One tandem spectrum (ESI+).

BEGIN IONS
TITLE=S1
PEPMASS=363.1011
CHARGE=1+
363.101 100 C17H19N2O5S+ (precursor)
269.092 64 C15H13N2O3+ (C2H6O2S lost)
90.977 23
158.964 13
231.077 6 C12H11N2O3+
226.952 3
317.096 3 C16H17N2O3S+ (CH2O2 lost)
END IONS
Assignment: Best ion formula, uncertain: C17H19N2O5S+. Observed at 4.3 min.

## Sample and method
Species: Mus musculus
Instrument: Q Exactive
This injection: time: day 82; extract: methanol-water (4:1); health: healthy; treatment: normal chow diet (control); material: feces; method: C18 reverse phase, positive ESI, Q Exactive
Project: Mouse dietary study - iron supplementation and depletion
Keywords: Dietary study, iron, metals
